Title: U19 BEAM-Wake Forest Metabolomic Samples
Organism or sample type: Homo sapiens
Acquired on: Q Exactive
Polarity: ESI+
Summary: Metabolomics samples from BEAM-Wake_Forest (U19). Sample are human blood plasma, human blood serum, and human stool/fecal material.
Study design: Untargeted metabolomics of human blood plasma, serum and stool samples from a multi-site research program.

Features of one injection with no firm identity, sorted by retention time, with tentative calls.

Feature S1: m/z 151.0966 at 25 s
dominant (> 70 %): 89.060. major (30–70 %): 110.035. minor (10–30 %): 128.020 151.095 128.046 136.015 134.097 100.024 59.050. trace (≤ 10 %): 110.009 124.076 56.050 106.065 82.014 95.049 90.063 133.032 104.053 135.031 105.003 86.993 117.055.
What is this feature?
Composition C6H15O4+; not identified further. This scan alone may not settle the call.

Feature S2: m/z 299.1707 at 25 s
dominant (> 70 %): 69.034 [C4H5O+]. major (30–70 %): 111.044 [C6H7O2+] 129.055 [C6H9O3+] 83.049 [C5H7O+] 101.060 [C5H9O2+] 87.044 [C4H7O2+]. minor (10–30 %): 143.070 [C7H11O3+] 85.028 [C4H5O2+] 81.034 [C5H5O+] 205.107 [C9H17O5+] 59.050 [C3H7O+] 113.060 [C6H9O2+] 147.065 [C6H11O4+] 61.029 [C2H5O2+]. trace (≤ 10 %): 91.039 [C3H7O3+] 187.097 [C9H15O4+] 57.034 [C3H5O+] 99.044 [C5H7O2+] 95.049 [C6H7O+] 169.086 [C9H13O3+] 55.055 [C4H7+] 127.076 [C7H11O2+].
Identity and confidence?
Best ion formula, uncertain: C12H27O8+.

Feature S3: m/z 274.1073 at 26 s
dominant (> 70 %): 274.107 [precursor]. minor (10–30 %): 215.094 [C13H13NO2+•] 159.028 112.076 [C6H10NO+] 70.065 [C4H8N+]. trace (≤ 10 %): 86.096 143.118 230.139 256.129 258.134 84.081 [C5H10N+] 101.060 [C5H9O2+] 130.050 [C5H8NO3+] 128.071 [C6H10NO2+] 100.076 [C5H10NO+] 144.102 130.087 230.082 [C13H12NO3+] 84.045 [C4H6NO+] 86.060 [C4H8NO+] 99.044 [C5H7O2+] 132.066 [C5H10NO3+].
Identity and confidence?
Best ion formula, uncertain: C15H16NO4+.

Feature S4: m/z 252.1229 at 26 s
dominant (> 70 %): 252.123 [precursor] 137.046. major (30–70 %): 152.071 [C8H10NO2+]. minor (10–30 %): 148.076 [C9H10NO+] 101.060 [C5H9O2+] 55.055 [C4H7+] 194.082 [C10H12NO3+]. trace (≤ 10 %): 153.066 236.092 [C12H14NO4+] 83.049 [C5H7O+] 87.044 [C4H7O2+] 207.077 161.071 234.112 136.076 74.060 84.081 99.044 206.118 153.074 234.077 117.055.
Best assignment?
Ion C13H18NO4+, likely [M+H]+ of C13H17NO4; structure open. Class: Carboxylic acids and derivatives. This scan alone may not settle the call.
Possible structures for C13H17NO4 [M+H]+ (probability): N-(3-Oxobutyl)-tyrosine, CC(=O)CCNC(Cc1ccc(O)cc1)C(=O)O: 0.14; Tyr-C4:0, CCCC(=O)NC(Cc1ccc(O)cc1)C(=O)O: 0.05; not listed: 0.81

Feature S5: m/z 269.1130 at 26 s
dominant (> 70 %): 269.112 [precursor] 211.108 [C10H15N2O3+] 153.041. major (30–70 %): 101.060 [C5H9O2+] 196.097 [C10H14NO3+] 169.097 [C8H13N2O2+]. minor (10–30 %): 84.081 [C5H10N+] 152.057 117.055 [C5H9O3+] 151.087 [C8H11N2O+] 55.055 [C4H7+] 99.044 [C5H7O2+] 82.065 [C5H8N+] 81.034 [C5H5O+] 137.046 69.045 [C3H5N2+] 96.044 [C5H6NO+] 252.122 118.086 [C5H12NO2+] 141.066 [C6H9N2O2+] 70.065 [C4H8N+] 100.076 [C5H10NO+].
Best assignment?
Ion C12H17N2O5+, likely [M+H]+ of C12H16N2O5; structure open.

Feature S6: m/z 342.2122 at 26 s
dominant (> 70 %): 69.034 [C4H5O+] 111.044 [C6H7O2+] 143.071 [C7H11O3+] 101.060 [C5H9O2+]. major (30–70 %): 205.107 129.055 [C6H9O3+] 299.170 [C12H27O8+] 87.044 [C4H7O2+] 85.028 [C4H5O2+] 70.065 83.049 [C5H7O+] 113.060 [C6H9O2+] 84.081 281.160 [C12H25O7+] 81.034 [C5H5O+]. minor (10–30 %): 223.118 [C9H19O6+] 187.097 [C9H15O4+] 97.028 [C5H5O2+] 129.102 185.081 [C9H13O4+] 116.071 89.060 [C4H9O2+].
Identity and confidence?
Best ion formula, uncertain: C14H32NO8+. The call may need more than this one scan.

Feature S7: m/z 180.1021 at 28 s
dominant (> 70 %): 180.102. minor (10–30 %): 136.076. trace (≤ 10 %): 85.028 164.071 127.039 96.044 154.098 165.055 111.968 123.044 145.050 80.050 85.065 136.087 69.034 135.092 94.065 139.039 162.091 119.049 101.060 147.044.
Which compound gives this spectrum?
Precursor loses H2O to 162.091. Candidate ion formulas, none certain: C10H14NO2+ (62% of fragment height). Top candidate: [M+H]+ of C10H13NO2. Assuming C10H14NO2+: main product ions: 164.071 C9H10NO2+, 162.091 C10H12NO+, 136.076 C8H10NO+, 123.044 C7H7O2+, 119.049 C8H7O+, 101.060 C5H9O2+, 96.044 C5H6NO+, 94.065 C6H8N+, 85.065 C5H9O+, 85.028 C4H5O2+, 80.050 C5H6N+, 69.034 C4H5O+. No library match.

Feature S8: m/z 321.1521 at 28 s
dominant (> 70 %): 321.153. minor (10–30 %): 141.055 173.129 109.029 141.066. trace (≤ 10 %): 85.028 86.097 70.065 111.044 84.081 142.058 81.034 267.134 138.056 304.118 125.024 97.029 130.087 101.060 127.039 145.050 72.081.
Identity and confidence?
By mass alone: 173.129 C8H17N2O2+, 141.066 C6H9N2O2+, 141.055 C7H9O3+, 138.056 C7H8NO2+, 130.087 C6H12NO2+, 127.039 C6H7O3+, 125.024 C6H5O3+, 111.044 C6H7O2+, 109.029 C6H5O2+, 101.060 C5H9O2+, 97.029 C5H5O2+, 86.097 C5H12N+, 85.028 C4H5O2+, 84.081 C5H10N+, 81.034 C5H5O+, 72.081 C4H10N+, 70.065 C4H8N+. Often a marker: 86.097 (leucine or isoleucine immonium), 84.081 (lysine or pipecolate immonium), 70.065 (proline immonium); isomers are possible. Formula: undetermined. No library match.

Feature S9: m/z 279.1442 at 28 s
dominant (> 70 %): 101.060 [C5H9O2+] 143.070 [C7H11O3+]. major (30–70 %): 85.028 [C4H5O2+]. minor (10–30 %): 59.050 [C3H7O+] 81.034 [C5H5O+] 87.044 [C4H7O2+] 113.060 [C6H9O2+] 97.028 [C5H5O2+] 57.034 [C3H5O+] 83.049 [C5H7O+] 161.081 [C7H13O4+] 111.044 [C6H7O2+] 185.081 [C9H13O4+] 55.055 [C4H7+] 279.143 [precursor]. trace (≤ 10 %): 69.034 [C4H5O+] 127.039 [C6H7O3+] 99.044 [C5H7O2+] 167.070 [C9H11O3+] 84.081 70.065 139.076 [C8H11O2+].
What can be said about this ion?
Best ion formula, uncertain: C12H23O7+. This ion alone may not settle the call.

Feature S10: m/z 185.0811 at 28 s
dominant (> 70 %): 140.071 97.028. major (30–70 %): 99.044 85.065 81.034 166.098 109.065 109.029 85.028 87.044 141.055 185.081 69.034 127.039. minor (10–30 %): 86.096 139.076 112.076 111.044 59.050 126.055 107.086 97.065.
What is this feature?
Precursor loses CH2O2 to 139.076. By mass alone: 141.055 C7H9O3+, 140.071 C7H10NO2+, 139.076 C8H11O2+, 127.039 C6H7O3+, 126.055 C6H8NO2+, 112.076 C6H10NO+, 111.044 C6H7O2+, 109.065 C7H9O+, 109.029 C6H5O2+, 107.086 C8H11+, 99.044 C5H7O2+, 97.065 C6H9O+, 97.028 C5H5O2+, 87.044 C4H7O2+, 85.065 C5H9O+, 85.028 C4H5O2+, 81.034 C5H5O+, 69.034 C4H5O+, 59.050 C3H7O+. Formula: undetermined. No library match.

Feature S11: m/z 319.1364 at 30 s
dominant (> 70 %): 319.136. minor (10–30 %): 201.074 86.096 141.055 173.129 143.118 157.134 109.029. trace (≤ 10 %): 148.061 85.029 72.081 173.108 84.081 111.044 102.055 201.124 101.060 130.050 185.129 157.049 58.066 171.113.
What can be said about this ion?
By mass alone: 173.129 C8H17N2O2+, 171.113 C8H15N2O2+, 157.134 C8H17N2O+, 148.061 C5H10NO4+, 143.118 C7H15N2O+, 141.055 C7H9O3+, 130.050 C5H8NO3+, 111.044 C6H7O2+, 109.029 C6H5O2+, 102.055 C4H8NO2+, 101.060 C5H9O2+, 86.096 C5H12N+, 85.029 C4H5O2+, 84.081 C5H10N+, 72.081 C4H10N+, 58.066 C3H8N+. Often a marker: 86.096 (leucine or isoleucine immonium), 84.081 (lysine or pipecolate immonium); isomers are possible. Formula: undetermined. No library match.

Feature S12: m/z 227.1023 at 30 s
dominant (> 70 %): 70.065 [C4H8N+]. major (30–70 %): 209.092 [C10H13N2O3+] 181.097 [C9H13N2O2+]. minor (10–30 %): 84.044 [C4H6NO+] 227.102 [precursor] 116.071 [C5H10NO2+]. trace (≤ 10 %): 165.055 [C9H9O3+] 209.129 71.069 210.096 182.101 164.071 182.082 210.113 98.060 208.097 101.060 62.060 167.071 210.077 167.082 136.076.
What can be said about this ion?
[M+H]+ of C10H14N2O4; probably Cyclo(Pro-Glu), O=C(O)CCC1NC(=O)C2CCCN2C1=O or a near isomer. Class: Carboxylic acids and derivatives.
Possible structures for C10H14N2O4 [M+H]+ (probability): Cyclo(Pro-Glu), O=C(O)CCC1NC(=O)C2CCCN2C1=O: 0.74; not listed: 0.26

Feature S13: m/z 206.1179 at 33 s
dominant (> 70 %): 206.118 [precursor] 106.065 [C7H8N+]. major (30–70 %): 101.060 [C5H9O2+] 108.081 [C7H10N+] 55.055 [C4H7+] 137.046. minor (10–30 %): 120.081 [C8H10N+] 81.034 [C5H5O+] 100.076 [C5H10NO+] 83.049 [C5H7O+] 71.049 [C4H7O+]. trace (≤ 10 %): 107.069 166.086 [C9H12NO2+] 59.050 [C3H7O+] 113.060 [C6H9O2+] 171.065 162.055 [C9H8NO2+] 153.091 [C9H13O2+] 111.081 [C7H11O+] 125.060 102.063 160.097.
Annotation?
Best ion formula, uncertain: C12H16NO2+.

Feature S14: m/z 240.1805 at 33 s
dominant (> 70 %): 195.123 [C8H19O5+]. major (30–70 %): 89.060 [C4H9O2+]. minor (10–30 %): 133.086 222.113 101.060 [C5H9O2+] 119.016 122.060 111.055 124.076 140.071 70.065. trace (≤ 10 %): 178.098 95.049 [C6H7O+] 87.044 [C4H7O2+] 194.082 55.055 [C4H7+] 83.060 196.126 223.108 193.930 141.103 196.108.
Which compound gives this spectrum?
Best ion formula, uncertain: C10H26NO5+.
Possible structures for C10H22O5 [M+NH4]+ (probability): 3,6,9,12-Tetraoxatetradecan-1-ol, CCOCCOCCOCCOCCO: 0.11; not listed: 0.89

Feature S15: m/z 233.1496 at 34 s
dominant (> 70 %): 74.060 [C3H8NO+]. major (30–70 %): 132.102 [C6H14NO2+]. minor (10–30 %): 86.097 [C5H12N+] 187.144 [C9H19N2O2+] 233.149 [precursor]. trace (≤ 10 %): 56.050 [C3H6N+] 215.139 [C10H19N2O3+] 101.071 [C4H9N2O+] 193.930 216.123 [C10H18NO4+] 58.066 156.102 75.064 174.113 84.045 188.148 169.134 143.118 100.076 142.123.
What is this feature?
Ion C10H21N2O4+, likely [M+H]+ of C10H20N2O4; structure open. Class: Carboxylic acids and derivatives.
Possible structures for C10H20N2O4 [M+H]+ (probability): Threonylleucine, CC(C)CC(NC(=O)C(N)C(C)O)C(=O)O: 0.30; Thr-Ile, CCC(C)C(NC(=O)C(N)C(C)O)C(=O)O: 0.10; not listed: 0.60

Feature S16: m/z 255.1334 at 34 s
dominant (> 70 %): 255.133 [precursor]. major (30–70 %): 211.144 [C11H19N2O2+]. minor (10–30 %): 192.066 [C10H10NO3+] 238.071 167.086 180.990. trace (≤ 10 %): 154.086 [C8H12NO2+] 101.060 [C5H9O2+] 237.123 [C12H17N2O3+] 164.071 [C9H10NO2+] 182.082 [C9H12NO3+] 87.044 [C4H7O2+] 126.055 [C6H8NO2+] 55.055 [C4H7+] 96.081 [C6H10N+] 89.060 [C4H9O2+] 238.107 [C12H16NO4+] 152.995 209.129 [C11H17N2O2+] 84.081 [C5H10N+] 155.081 [C7H11N2O2+] 136.076 [C8H10NO+].
What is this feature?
Ion C12H19N2O4+, likely [M+H]+ of C12H18N2O4; structure open. This scan alone may not settle the call.

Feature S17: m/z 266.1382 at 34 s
dominant (> 70 %): 266.139 [precursor]. major (30–70 %): 166.086 [C9H12NO2+]. minor (10–30 %): 101.060 [C5H9O2+] 55.055 [C4H7+]. trace (≤ 10 %): 248.092 165.102 168.066 [C8H10NO3+] 150.055 [C8H8NO2+] 167.082 153.041 83.049 [C5H7O+] 97.065 [C6H9O+] 122.072 148.076 [C9H10NO+] 250.107 [C13H16NO4+] 220.098 [C12H14NO3+] 167.090 84.081 [C5H10N+] 248.128 [C14H18NO3+] 219.149 87.044 [C4H7O2+] 120.081 [C8H10N+].
What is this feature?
Best ion formula, uncertain: C14H20NO4+.

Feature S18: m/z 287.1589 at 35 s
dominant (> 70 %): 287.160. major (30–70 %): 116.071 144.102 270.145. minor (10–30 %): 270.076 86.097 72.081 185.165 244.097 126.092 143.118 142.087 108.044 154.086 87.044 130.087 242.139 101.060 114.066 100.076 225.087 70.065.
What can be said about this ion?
Precursor loses CH3NO to 242.139. By mass alone: 154.086 C8H12NO2+, 144.102 C7H14NO2+, 143.118 C7H15N2O+, 142.087 C7H12NO2+, 130.087 C6H12NO2+, 126.092 C7H12NO+, 116.071 C5H10NO2+, 114.066 C4H8N3O+, 108.044 C6H6NO+, 101.060 C5H9O2+, 100.076 C5H10NO+, 87.044 C4H7O2+, 86.097 C5H12N+, 72.081 C4H10N+, 70.065 C4H8N+. Often a marker: 86.097 (leucine or isoleucine immonium), 70.065 (proline immonium); isomers are possible. Formula: undetermined. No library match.

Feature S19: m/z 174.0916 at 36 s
dominant (> 70 %): 174.092 [precursor]. major (30–70 %): 81.034 [C5H5O+]. minor (10–30 %): 74.024. trace (≤ 10 %): 128.107 101.096 85.065 [C5H9O+] 87.044 97.065 [C6H9O+] 99.044 155.107 57.070 127.076 83.086 159.077 99.080 157.050 127.039 93.070 95.086 139.076 71.049 70.065.
What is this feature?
Best ion formula, uncertain: C11H12NO+. This scan alone may not settle the call.

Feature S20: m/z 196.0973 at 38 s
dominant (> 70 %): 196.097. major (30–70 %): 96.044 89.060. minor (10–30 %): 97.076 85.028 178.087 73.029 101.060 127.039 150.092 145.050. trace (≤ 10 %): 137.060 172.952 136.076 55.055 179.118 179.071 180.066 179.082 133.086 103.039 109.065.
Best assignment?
Precursor loses NH3 to 179.071, H2O to 178.087, CH2O2 to 150.092, C2H4O2 to 136.076. By mass alone: 150.092 C9H12NO+, 137.060 C8H9O2+, 136.076 C8H10NO+, 127.039 C6H7O3+, 109.065 C7H9O+, 103.039 C4H7O3+, 101.060 C5H9O2+, 96.044 C5H6NO+, 89.060 C4H9O2+, 85.028 C4H5O2+, 73.029 C3H5O2+, 55.055 C4H7+. Often a marker: 136.076 (tyrosine immonium), 89.060 (polyethylene glycol unit); isomers are possible. Formula: undetermined. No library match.

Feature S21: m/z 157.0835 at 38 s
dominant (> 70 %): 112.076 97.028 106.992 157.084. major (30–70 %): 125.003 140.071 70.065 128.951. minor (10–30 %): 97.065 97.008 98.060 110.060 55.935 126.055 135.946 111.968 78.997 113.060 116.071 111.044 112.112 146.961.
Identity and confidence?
By mass alone: 126.055 C6H8NO2+, 116.071 C5H10NO2+, 113.060 C6H9O2+, 112.076 C6H10NO+, 111.044 C6H7O2+, 110.060 C6H8NO+, 98.060 C5H8NO+, 97.028 C5H5O2+. Formula: undetermined. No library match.

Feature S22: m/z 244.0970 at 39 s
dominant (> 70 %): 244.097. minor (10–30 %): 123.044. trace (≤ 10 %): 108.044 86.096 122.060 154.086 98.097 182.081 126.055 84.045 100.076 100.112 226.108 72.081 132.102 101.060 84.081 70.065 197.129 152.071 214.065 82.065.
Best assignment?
Best ion formula, uncertain: C14H14NO3+.
